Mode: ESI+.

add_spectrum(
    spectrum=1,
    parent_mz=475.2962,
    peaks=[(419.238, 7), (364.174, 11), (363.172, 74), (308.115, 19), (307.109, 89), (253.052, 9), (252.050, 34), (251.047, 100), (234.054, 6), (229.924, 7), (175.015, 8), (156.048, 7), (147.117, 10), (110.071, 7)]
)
Tentatively bis(2,4-ditert-butylphenyl) hydrogen phosphate, CC(C)(C)c1ccc(OP(=O)(O)Oc2ccc(C(C)(C)C)cc2C(C)(C)C)c(C(C)(C)C)c1 (C28H43O4P, [M+H]+). Class: Organic phosphoric acids and derivatives. Confidence 0.67. RT 497 s.
Peak formulas, by exact mass: 419.238 C24H36O4P+ (loss of C4H8); 363.172 C20H28O4P+; 307.109 C16H20O4P+; 251.047 C12H12O4P+; 175.015 C6H8O4P+; 147.117 C11H15+
Ranked candidates for C28H43O4P [M+H]+: bis(2,4-ditert-butylphenyl) hydrogen phosphate, CC(C)(C)c1ccc(OP(=O)(O)Oc2ccc(C(C)(C)C)cc2C(C)(C)C)c(C(C)(C)C)c1, p=0.67; not listed, p=0.33

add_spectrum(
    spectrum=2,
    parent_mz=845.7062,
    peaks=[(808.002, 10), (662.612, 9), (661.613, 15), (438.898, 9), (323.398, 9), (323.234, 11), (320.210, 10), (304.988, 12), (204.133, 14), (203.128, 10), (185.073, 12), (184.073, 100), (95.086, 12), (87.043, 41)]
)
Probably PC O-40:2, C48H94NO7P, as [M+NH4]+. This scan alone may not settle the call. Confidence 0.70. RT 477 s.
Peak formulas, by exact mass: 662.612 C42H80NO4+; 203.128 C10H19O4+; 184.073 C5H15NO4P+; 95.086 C7H11+; 87.043 C4H7O2+

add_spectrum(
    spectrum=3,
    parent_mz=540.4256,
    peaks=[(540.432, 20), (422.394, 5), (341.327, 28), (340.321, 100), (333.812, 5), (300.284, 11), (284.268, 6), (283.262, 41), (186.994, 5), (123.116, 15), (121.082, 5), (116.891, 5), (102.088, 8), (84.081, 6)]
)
Tentative composition C31H58NO6+. Confidence 0.81. RT 469 s.
Peak formulas, by exact mass: 540.432 C31H58NO6+ precursor; 340.321 C21H42NO2+; 283.262 C18H35O2+; 123.116 C9H15+; 84.081 C5H10N+

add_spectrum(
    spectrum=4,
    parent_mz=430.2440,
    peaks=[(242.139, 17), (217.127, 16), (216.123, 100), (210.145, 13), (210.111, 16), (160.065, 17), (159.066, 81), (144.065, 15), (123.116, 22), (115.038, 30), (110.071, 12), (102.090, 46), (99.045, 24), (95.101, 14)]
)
Tentative composition C21H36NO8+. Confidence 0.54. RT 227 s.
Peak formulas, by exact mass: 242.139 C12H20NO4+; 216.123 C10H18NO4+; 210.111 C11H16NO3+; 159.066 C7H11O4+; 144.065 C6H10NO3+; 123.116 C9H15+; 115.038 C5H7O3+; 99.045 C5H7O2+

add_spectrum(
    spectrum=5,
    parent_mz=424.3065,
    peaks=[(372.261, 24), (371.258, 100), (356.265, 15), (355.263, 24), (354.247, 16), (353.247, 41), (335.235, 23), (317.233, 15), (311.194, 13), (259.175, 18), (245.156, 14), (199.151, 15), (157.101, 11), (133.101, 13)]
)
[M+NH4]+ of C24H38O5; a weak lead is 3-Dehydrocholic acid, CC(CCC(=O)O)C1CCC2C3C(O)CC4CC(=O)CCC4(C)C3CC(O)C12C or something close to it. Class: Steroids and steroid derivatives. Confidence 0.52. RT 330 s.
Peak formulas, by exact mass: 371.258 C24H35O3+ (loss of 2 H2O + NH3); 353.247 C24H33O2+ (loss of H9NO3); 335.235 C24H31O+ (loss of H11NO4); 317.233 C17H33O5+; 157.101 C12H13+; 133.101 C10H13+
Ranked candidates for C24H38O5 [M+NH4]+: 3-alpha-7-beta-12-keto, CC(CCC(=O)O)C1CCC2C3C(O)CC4CC(O)CCC4(C)C3CC(=O)C12C, p=0.09; 7-Ketodeoxycholic acid, CC(CCC(=O)O)C1CCC2C3C(=O)CC4CC(O)CCC4(C)C3CC(O)C12C, p=0.07; 3beta,7alpha,12alpha-Trihydroxychol-5-en-24-oic Acid, CC(CCC(=O)O)C1CCC2C3C(O)C=C4CC(O)CCC4(C)C3CC(O)C12C, p=0.05; 3-Dehydrocholic acid, CC(CCC(=O)O)C1CCC2C3C(O)CC4CC(=O)CCC4(C)C3CC(O)C12C, p=0.04; not listed, p=0.75

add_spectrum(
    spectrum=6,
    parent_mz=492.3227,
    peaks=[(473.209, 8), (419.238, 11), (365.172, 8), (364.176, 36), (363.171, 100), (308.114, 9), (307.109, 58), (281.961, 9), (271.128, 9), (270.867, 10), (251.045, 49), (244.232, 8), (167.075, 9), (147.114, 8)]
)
Tentative composition C30H42N3O3+. This scan alone may not settle the call. Confidence 0.75. RT 497 s.
Peak formulas, by exact mass: 363.171 C22H23N2O3+; 307.109 C18H15N2O3+; 147.114 C6H15N2O2+

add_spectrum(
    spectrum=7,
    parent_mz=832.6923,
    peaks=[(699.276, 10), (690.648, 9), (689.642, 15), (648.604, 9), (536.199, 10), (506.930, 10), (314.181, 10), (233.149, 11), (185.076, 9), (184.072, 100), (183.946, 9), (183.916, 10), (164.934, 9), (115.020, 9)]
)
Tentative composition C47H96N2O7P+. The selected precursor is its M+1 isotope peak. Confidence 0.66. RT 434 s.

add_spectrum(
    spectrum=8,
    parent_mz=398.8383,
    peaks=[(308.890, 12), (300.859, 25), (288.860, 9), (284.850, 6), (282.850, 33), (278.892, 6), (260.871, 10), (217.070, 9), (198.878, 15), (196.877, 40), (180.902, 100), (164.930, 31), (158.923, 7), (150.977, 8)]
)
Likely inorganic or metal-containing ion. Confidence 0.80. RT 18 s.

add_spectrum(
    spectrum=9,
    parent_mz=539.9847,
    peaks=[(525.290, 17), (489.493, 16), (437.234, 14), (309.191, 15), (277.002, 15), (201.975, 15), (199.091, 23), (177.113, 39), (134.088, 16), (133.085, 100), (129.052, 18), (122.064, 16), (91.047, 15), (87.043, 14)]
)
Tentative composition C18H16BrClN7O4S+. RT 256 s.

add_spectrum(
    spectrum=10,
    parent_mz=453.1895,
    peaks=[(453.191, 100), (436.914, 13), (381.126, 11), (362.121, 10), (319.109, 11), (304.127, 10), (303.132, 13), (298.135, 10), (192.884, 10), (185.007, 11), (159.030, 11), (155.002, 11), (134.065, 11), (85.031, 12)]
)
Tentative composition C24H30NaO7+. This scan alone may not settle the call. RT 350 s.

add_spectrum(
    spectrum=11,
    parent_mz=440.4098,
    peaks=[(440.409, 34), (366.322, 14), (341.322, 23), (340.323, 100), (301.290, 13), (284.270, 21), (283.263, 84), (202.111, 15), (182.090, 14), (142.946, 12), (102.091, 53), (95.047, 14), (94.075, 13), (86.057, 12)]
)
Tentative composition C27H54NO3+. Confidence 0.62. RT 462 s.
Peak formulas, by exact mass: 440.409 C27H54NO3+ precursor; 341.322 C25H41+ (loss of C2H13NO3); 340.323 C21H42NO2+; 283.263 C18H35O2+; 102.091 C5H12NO+

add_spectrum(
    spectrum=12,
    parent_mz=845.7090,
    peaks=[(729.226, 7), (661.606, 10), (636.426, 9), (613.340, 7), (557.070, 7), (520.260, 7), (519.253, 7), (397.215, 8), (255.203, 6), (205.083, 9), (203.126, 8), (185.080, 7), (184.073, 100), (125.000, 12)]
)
Tentative composition C48H98N2O7P+. Confidence 0.74. RT 501 s.
Peak formulas, by exact mass: 203.126 C10H19O4+; 185.080 C9H13O4+; 184.073 C5H15NO4P+; 125.000 C2H6O4P+

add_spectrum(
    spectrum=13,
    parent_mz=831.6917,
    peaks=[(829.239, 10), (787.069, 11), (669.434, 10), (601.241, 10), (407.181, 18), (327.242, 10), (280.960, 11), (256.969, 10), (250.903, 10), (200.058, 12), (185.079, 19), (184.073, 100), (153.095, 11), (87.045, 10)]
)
Tentatively the lipid SM 42:1;O3 (C47H95N2O7P, [M+H]+). This scan alone may not settle the call. Confidence 0.69. RT 415 s.
Peak formulas, by exact mass: 185.079 C9H13O4+; 184.073 C5H15NO4P+; 87.045 C4H7O2+

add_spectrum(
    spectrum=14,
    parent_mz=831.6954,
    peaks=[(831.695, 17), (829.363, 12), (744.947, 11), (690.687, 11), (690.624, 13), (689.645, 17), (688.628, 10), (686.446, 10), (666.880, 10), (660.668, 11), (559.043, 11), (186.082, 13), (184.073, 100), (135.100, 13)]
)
Tentative composition C47H96N2O7P+. RT 454 s.
Peak formulas, by exact mass: 831.695 C47H96N2O7P+ precursor; 660.668 C44H86NO2+; 184.073 C5H15NO4P+

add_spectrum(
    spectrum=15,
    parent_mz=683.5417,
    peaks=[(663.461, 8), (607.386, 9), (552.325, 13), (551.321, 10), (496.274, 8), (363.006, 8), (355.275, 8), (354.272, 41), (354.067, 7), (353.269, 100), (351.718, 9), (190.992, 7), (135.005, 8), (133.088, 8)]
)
The ion is C38H76NaO8+. This scan alone may not settle the call. Confidence 0.94. RT 507 s.

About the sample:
Study organism: Homo sapiens
Instrument: maXis
Preparation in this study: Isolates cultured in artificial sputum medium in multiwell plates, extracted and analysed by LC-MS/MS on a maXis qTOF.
Material: culture
Medium: artificial sputum medium
Project: CF Strains ASM Media
